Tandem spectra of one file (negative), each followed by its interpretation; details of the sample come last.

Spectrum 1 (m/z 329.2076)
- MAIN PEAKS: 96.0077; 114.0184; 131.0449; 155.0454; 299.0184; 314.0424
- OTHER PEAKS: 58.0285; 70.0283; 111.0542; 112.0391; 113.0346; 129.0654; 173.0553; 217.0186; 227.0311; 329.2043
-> Likely formula C16H30N2O5 ([M-H]-, ion C16H29N2O5-).

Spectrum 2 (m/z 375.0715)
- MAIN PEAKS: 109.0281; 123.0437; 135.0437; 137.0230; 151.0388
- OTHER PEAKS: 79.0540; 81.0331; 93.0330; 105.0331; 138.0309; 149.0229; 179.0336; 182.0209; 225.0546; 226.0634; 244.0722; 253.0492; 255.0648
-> Likely formula C18H16O9 ([M-H]-, ion C18H15O9-).

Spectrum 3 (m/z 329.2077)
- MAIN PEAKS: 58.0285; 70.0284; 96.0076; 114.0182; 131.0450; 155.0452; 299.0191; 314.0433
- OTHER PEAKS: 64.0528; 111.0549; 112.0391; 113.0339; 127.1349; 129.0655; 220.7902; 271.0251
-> Likely formula C16H30N2O5 ([M-H]-, ion C16H29N2O5-).

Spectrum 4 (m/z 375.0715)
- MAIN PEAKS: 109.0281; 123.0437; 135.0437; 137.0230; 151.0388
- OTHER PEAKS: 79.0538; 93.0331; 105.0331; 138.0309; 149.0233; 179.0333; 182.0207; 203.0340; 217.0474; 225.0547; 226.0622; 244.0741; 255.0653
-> Likely formula C18H16O9 ([M-H]-, ion C18H15O9-).

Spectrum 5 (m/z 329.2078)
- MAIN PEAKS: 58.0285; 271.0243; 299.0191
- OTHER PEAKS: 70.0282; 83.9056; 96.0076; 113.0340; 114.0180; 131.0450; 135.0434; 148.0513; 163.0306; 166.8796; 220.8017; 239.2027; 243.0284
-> Likely formula C16H30N2O5 ([M-H]-, ion C16H29N2O5-). Some main peaks are unassigned, so the spectrum may be mixed.

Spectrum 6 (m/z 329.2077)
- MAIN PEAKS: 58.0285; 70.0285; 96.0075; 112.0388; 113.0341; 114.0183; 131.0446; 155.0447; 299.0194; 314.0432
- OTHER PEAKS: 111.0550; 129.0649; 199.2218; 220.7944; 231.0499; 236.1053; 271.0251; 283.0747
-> Likely formula C16H30N2O5 ([M-H]-, ion C16H29N2O5-).

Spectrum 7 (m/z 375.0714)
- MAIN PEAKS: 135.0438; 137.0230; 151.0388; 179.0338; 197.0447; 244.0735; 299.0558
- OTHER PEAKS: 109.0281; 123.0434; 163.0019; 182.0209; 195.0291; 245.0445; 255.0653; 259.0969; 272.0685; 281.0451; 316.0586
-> Tentatively COCc1c(O)c(C(=O)O)c(C)c2c1OC(=O)c1c(C)cc(O)c(O)c1O2 (C18H16O9, [M-H]-).

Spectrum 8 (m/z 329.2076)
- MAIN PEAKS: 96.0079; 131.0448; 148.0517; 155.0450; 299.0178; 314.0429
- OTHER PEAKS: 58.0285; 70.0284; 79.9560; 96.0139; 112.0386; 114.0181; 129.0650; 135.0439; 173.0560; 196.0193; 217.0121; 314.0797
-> Likely formula C16H30N2O5 ([M-H]-, ion C16H29N2O5-).

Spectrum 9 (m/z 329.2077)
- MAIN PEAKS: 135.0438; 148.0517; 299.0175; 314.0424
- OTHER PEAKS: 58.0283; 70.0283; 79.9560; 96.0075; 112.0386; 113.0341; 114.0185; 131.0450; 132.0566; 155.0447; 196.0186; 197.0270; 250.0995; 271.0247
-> Likely formula C16H30N2O5 ([M-H]-, ion C16H29N2O5-).

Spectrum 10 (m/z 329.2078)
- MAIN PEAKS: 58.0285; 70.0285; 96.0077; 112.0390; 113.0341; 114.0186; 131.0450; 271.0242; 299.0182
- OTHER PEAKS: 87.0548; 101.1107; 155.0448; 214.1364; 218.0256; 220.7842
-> Likely formula C16H30N2O5 ([M-H]-, ion C16H29N2O5-).

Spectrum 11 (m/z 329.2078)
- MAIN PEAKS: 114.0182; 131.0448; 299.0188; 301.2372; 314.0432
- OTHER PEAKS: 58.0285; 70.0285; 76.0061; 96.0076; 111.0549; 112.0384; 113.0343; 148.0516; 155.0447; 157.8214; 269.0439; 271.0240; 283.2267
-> Likely formula C16H30N2O5 ([M-H]-, ion C16H29N2O5-). Some main peaks are unassigned, so the spectrum may be mixed.

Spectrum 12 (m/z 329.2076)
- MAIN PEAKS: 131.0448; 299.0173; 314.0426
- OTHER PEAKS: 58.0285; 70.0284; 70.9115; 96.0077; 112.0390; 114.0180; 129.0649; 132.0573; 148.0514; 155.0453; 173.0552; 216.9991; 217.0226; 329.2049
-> Likely formula C16H30N2O5 ([M-H]-, ion C16H29N2O5-).

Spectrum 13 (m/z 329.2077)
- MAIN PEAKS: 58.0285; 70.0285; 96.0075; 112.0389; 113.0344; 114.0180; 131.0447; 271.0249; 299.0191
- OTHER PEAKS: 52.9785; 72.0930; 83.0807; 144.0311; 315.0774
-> Likely formula C16H30N2O5 ([M-H]-, ion C16H29N2O5-).

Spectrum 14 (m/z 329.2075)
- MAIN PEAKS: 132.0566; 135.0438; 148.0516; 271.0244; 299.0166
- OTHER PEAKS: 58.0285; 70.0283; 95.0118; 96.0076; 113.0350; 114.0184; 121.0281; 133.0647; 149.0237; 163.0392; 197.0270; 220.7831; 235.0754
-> Composition C16H29N2O5-; not identified further. This scan alone may not settle the call.

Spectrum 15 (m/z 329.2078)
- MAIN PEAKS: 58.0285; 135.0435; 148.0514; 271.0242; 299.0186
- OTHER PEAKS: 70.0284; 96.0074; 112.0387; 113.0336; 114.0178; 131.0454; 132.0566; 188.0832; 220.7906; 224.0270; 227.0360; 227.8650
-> Likely formula C16H30N2O5 ([M-H]-, ion C16H29N2O5-). Some main peaks are unassigned, so the spectrum may be mixed.

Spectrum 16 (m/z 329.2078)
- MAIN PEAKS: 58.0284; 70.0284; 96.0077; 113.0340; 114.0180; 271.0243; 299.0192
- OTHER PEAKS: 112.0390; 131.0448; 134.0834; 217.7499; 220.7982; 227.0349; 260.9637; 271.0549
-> Likely formula C16H30N2O5 ([M-H]-, ion C16H29N2O5-). Some main peaks are unassigned, so the spectrum may be mixed.

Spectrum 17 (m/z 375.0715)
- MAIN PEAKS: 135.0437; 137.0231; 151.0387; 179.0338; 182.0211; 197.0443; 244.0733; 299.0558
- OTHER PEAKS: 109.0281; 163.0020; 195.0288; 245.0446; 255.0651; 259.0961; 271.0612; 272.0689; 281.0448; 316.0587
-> Tentatively COCc1c(O)c(C(=O)O)c(C)c2c1OC(=O)c1c(C)cc(O)c(O)c1O2 (C18H16O9, [M-H]-).

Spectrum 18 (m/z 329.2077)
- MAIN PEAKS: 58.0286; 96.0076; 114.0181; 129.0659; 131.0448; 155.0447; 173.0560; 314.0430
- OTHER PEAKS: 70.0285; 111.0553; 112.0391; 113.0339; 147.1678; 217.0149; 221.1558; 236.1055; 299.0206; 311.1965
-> Likely formula C16H30N2O5 ([M-H]-, ion C16H29N2O5-).

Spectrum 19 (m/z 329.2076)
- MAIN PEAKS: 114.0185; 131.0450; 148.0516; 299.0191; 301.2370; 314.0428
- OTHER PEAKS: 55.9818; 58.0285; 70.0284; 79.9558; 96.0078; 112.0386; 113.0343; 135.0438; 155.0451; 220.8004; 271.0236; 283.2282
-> Likely formula C16H30N2O5 ([M-H]-, ion C16H29N2O5-). Some main peaks are unassigned, so the spectrum may be mixed.

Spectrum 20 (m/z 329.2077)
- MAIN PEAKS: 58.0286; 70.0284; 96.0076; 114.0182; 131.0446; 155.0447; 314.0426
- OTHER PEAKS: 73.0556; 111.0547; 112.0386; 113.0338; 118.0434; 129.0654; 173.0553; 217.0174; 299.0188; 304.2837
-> Likely formula C16H30N2O5 ([M-H]-, ion C16H29N2O5-).

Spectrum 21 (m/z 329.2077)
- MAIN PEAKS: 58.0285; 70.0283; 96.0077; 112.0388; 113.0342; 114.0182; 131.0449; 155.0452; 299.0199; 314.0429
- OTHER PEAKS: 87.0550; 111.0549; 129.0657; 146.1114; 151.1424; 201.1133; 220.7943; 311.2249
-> Likely formula C16H30N2O5 ([M-H]-, ion C16H29N2O5-).

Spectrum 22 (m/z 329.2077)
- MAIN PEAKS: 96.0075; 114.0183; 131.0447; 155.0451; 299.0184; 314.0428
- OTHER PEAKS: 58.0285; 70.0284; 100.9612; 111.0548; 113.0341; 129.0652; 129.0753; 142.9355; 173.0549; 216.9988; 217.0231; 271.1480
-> Likely formula C16H30N2O5 ([M-H]-, ion C16H29N2O5-). Some main peaks are unassigned, so the spectrum may be mixed.

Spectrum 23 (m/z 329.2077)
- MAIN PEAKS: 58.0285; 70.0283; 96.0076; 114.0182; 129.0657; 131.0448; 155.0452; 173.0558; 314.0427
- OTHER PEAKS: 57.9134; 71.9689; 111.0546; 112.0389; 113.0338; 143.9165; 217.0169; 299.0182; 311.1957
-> Likely formula C16H30N2O5 ([M-H]-, ion C16H29N2O5-).

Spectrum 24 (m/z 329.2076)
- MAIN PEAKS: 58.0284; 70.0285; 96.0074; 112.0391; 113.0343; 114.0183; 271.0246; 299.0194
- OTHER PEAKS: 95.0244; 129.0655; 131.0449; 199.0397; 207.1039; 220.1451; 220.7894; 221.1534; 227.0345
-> Likely formula C16H30N2O5 ([M-H]-, ion C16H29N2O5-).

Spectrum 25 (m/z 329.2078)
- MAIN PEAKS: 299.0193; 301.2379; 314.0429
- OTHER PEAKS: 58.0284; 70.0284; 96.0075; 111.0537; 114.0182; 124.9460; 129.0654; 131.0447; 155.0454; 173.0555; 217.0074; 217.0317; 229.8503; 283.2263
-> Likely formula C16H30N2O5 ([M-H]-, ion C16H29N2O5-). Some main peaks are unassigned, so the spectrum may be mixed.
